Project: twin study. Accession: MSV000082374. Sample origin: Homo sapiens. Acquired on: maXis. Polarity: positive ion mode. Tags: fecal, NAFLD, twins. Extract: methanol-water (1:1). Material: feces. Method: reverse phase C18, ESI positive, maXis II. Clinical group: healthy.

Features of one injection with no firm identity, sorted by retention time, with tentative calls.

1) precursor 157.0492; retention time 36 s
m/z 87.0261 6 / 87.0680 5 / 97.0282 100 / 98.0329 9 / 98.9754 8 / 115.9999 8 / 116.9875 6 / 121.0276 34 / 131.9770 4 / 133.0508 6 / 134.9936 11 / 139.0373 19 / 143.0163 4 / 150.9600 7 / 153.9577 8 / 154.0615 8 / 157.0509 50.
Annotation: Formula candidates: C7H9O4+, score 0.73. The first would be C7H8O4 as [M+H]+. If C7H9O4+: peaks explained: 121.0276 C7H5O2+, 97.0282 C5H5O2+. Precursor loses H2O to 139.0373, 2 H2O to 121.0276, C2H4O2 to 97.0282.

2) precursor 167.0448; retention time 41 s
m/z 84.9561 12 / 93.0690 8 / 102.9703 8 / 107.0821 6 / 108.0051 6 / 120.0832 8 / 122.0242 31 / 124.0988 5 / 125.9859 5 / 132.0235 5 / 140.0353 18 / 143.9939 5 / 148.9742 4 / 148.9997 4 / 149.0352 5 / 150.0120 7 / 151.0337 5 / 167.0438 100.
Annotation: Composition C7H7N2O3+; not identified further. This scan alone may not settle the call.

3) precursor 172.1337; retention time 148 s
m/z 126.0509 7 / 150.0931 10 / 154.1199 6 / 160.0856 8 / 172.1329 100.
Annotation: Tentative composition C9H18NO2+.

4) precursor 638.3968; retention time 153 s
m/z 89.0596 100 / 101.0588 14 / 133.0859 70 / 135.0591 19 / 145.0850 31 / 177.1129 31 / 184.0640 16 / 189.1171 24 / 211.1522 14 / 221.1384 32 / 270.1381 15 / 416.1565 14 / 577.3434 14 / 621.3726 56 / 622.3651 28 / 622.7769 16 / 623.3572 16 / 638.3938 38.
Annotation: Small ions: 133.0859 C6H13O3+, 89.0596 C4H9O2+.

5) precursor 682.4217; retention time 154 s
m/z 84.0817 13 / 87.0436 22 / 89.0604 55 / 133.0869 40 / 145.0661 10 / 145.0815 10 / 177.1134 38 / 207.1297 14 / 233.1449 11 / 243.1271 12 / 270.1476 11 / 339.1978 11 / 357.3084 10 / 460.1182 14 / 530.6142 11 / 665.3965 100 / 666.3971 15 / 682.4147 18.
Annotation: Tentative composition C29H64NO16+. This scan alone may not settle the call.

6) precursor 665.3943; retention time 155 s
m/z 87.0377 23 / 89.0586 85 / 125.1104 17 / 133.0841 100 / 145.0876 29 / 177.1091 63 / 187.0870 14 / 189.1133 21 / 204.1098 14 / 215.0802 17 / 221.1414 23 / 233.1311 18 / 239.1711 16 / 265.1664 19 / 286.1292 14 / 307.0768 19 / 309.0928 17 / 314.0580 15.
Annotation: Small ions: 89.0586 C4H9O2+.

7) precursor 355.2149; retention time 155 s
m/z 89.0602 100 <C4H9O2+> / 97.0604 10 / 102.0642 9 / 109.0812 9 / 133.0869 43 / 145.0844 20 <C7H13O3+> / 148.0779 11 / 161.0649 10 / 177.1074 14 / 178.0636 10 / 178.1290 9 / 212.0688 9 / 221.1201 12 <C10H21O3S+> / 235.1194 9 / 237.1259 10 / 283.1768 10 / 344.0802 11 / 352.6865 9.
Annotation: Tentative composition C16H35O6S+.
Candidates for C16H34O6S [M+H]+, with the chance of each: 2-(2-dodecoxyethoxy)ethyl hydrogen sulfate, CCCCCCCCCCCCOCCOCCOS(=O)(=O)O: 45% | something else: 55%

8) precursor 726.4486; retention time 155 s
m/z 87.0421 13 / 89.0574 40 / 133.0857 91 <C6H13O3+> / 145.0858 12 <C7H13O3+> / 177.1113 40 <C8H17O4+> / 178.1157 15 / 189.1135 17 <C12H15NO+•> / 195.1214 10 <C8H19O5+> / 221.1415 17 <C13H19NO2+•> / 250.1376 7 / 277.1646 17 <C13H25O6+> / 283.1705 9 / 325.0403 7 <C10H13O12+> / 365.2040 9 / 709.4155 100 <C31H65O17+ (NH3 lost)> / 710.4219 26 / 711.4138 10 / 726.4462 68 <precursor>.
Annotation: Ion C31H68NO17+, likely [M+NH4]+ of C31H64O17; structure open.
Candidates for C31H64O17 [M+NH4]+, with the chance of each: OCCOCCOCCOCCOCCOCCOCCOCC(O)COCCOCCOCCOCCOCCOCCOCCO (in silico): 10% | something else: 90%

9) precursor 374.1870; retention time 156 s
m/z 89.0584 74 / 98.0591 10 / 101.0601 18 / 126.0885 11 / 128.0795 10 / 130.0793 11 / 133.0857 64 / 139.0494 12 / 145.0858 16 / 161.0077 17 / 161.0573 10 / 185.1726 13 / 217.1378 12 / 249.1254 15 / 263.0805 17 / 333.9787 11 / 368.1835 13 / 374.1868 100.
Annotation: Small ions: 145.0858 C7H13O3+, 139.0494 C6H7N2O2+, 133.0857 C6H13O3+, 101.0601 C5H9O2+, 89.0584 C4H9O2+.

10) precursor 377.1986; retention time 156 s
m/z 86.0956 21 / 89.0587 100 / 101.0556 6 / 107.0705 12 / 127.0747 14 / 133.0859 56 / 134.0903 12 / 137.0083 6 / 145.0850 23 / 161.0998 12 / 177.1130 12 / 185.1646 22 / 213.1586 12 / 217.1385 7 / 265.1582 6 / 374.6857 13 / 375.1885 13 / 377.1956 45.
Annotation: Small ions: 133.0859 C6H13O3+, 107.0705 C4H11O3+, 89.0587 C4H9O2+, 86.0956 C5H12N+.

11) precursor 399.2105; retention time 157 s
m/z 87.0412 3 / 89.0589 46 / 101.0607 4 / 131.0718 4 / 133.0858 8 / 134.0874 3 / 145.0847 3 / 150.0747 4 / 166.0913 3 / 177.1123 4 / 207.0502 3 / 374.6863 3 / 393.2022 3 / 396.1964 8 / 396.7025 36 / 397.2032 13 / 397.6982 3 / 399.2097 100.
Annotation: Small ions: 133.0858 C6H13O3+, 89.0589 C4H9O2+.

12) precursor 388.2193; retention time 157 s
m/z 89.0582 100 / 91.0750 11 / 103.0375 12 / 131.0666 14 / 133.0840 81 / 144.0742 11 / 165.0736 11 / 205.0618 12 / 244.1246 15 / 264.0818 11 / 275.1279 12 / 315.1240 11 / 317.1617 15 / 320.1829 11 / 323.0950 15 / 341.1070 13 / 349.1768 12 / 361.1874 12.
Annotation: Small ions: 91.0750 C4H11O2+.

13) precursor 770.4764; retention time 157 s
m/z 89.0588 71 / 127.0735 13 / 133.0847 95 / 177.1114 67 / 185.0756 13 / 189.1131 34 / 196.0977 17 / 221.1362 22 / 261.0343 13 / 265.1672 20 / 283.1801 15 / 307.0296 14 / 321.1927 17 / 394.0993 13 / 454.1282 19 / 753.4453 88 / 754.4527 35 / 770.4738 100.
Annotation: Precursor loses NH3 to 753.4453. Small ions: 89.0588 C4H9O2+.

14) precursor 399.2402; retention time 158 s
m/z 87.0422 17 / 89.0587 94 <C4H9O2+> / 96.0453 5 / 101.0594 18 <C5H9O2+> / 107.0687 8 / 126.0748 5 / 133.0856 100 <C6H13O3+> / 145.0867 16 / 148.0920 8 / 161.0967 12 / 166.0912 16 / 177.1109 25 <C8H17O4+> / 183.1099 6 / 189.1124 6 <C9H17O4+> / 287.1427 8 / 295.1696 6 <C17H27O2S+> / 396.7078 11 / 397.6981 7.
Annotation: Tentative composition C18H39O7S+.
Candidates for C18H38O7S [M+H]+, with the chance of each: 2-[2-(2-dodecoxyethoxy)ethoxy]ethyl hydrogen sulfate, CCCCCCCCCCCCOCCOCCOCCOS(=O)(=O)O: 38% | OCCOCCOCCOCCOCCOCCOCCCCCCS: 3% | something else: 59%

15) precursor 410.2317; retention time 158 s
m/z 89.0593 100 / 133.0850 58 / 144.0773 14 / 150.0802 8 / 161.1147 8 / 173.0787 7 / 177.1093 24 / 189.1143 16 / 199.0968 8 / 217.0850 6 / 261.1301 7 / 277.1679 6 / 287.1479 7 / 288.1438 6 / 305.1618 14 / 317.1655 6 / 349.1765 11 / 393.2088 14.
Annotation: Formula candidates: C17H36N3O6S+, score 0.58. If C17H36N3O6S+: fragment formulas: 349.1765 C15H29N2O5S+, 288.1438 C13H22NO6+, 287.1479 C14H23O6+, 261.1301 C16H21OS+, 217.0850 C13H13O3+, 199.0968 C10H15O4+, 133.0850 C6H13O3+, 89.0593 C4H9O2+.

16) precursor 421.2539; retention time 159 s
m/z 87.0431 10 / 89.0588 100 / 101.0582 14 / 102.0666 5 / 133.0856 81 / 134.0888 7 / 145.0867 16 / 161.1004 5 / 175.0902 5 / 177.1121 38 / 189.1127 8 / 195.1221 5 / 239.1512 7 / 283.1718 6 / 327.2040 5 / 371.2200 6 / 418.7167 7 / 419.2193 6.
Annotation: Small ions: 89.0588 C4H9O2+, 87.0431 C4H7O2+.

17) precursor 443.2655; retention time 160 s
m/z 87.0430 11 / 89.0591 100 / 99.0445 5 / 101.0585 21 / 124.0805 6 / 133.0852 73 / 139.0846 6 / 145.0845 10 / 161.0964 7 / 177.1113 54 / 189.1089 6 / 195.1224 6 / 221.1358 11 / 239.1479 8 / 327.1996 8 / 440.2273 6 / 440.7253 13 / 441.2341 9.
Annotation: Small ions: 99.0445 C5H7O2+, 89.0591 C4H9O2+, 87.0430 C4H7O2+.

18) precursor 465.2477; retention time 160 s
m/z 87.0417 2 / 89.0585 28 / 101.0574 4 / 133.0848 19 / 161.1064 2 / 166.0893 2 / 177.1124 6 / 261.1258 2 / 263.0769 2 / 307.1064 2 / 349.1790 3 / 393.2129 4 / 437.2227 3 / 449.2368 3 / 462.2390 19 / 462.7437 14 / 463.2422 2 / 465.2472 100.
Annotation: Small ions: 161.1064 C10H13N2+, 89.0585 C4H9O2+.

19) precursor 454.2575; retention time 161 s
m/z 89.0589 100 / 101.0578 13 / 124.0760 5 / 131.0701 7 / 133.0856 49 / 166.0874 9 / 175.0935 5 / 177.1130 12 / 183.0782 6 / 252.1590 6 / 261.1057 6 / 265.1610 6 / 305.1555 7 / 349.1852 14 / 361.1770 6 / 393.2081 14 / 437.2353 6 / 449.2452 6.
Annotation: Small ions: 131.0701 C6H11O3+, 124.0760 C7H10NO+, 89.0589 C4H9O2+.

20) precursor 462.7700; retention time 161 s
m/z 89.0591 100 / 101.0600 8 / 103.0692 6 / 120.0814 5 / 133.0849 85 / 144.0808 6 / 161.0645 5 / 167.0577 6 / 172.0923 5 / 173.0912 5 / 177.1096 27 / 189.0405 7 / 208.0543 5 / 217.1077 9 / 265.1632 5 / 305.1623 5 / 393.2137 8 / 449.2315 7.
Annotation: Small ions: 173.0912 C7H13N2O3+, 144.0808 C10H10N+, 101.0600 C5H9O2+, 89.0591 C4H9O2+.

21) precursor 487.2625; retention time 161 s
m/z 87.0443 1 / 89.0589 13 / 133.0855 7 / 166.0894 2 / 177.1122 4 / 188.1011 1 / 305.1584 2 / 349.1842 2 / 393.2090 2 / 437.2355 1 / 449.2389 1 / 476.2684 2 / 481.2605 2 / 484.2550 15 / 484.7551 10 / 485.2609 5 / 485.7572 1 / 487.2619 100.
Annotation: Small ions: 89.0589 C4H9O2+, 87.0443 C4H7O2+.

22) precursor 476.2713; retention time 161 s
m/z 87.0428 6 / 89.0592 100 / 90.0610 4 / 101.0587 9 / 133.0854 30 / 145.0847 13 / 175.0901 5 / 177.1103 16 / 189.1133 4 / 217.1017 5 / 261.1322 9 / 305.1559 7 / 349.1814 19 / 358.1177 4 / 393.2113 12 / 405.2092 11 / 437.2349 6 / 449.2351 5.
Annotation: Small ions: 89.0592 C4H9O2+, 87.0428 C4H7O2+.

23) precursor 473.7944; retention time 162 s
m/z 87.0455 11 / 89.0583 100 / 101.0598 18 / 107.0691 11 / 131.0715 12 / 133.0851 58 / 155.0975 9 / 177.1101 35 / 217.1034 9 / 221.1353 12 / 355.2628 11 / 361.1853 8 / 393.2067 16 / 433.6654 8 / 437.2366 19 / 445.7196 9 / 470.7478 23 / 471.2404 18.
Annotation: Small ions: 107.0691 C4H11O3+, 101.0598 C5H9O2+.

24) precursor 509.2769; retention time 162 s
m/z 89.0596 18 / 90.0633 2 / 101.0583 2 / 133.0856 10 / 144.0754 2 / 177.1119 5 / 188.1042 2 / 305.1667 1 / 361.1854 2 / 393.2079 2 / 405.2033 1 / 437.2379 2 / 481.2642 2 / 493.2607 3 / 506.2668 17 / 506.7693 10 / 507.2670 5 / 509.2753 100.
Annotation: Small ions: 144.0754 C5H10N3O2+, 89.0596 C4H9O2+.

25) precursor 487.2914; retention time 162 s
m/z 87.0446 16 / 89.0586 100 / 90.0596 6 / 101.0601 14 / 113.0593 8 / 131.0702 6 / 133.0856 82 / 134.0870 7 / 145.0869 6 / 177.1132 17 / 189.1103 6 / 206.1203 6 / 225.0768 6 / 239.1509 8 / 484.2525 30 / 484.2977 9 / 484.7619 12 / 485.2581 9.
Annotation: Small ions: 131.0702 C6H11O3+, 101.0601 C5H9O2+, 89.0586 C4H9O2+, 87.0446 C4H7O2+.
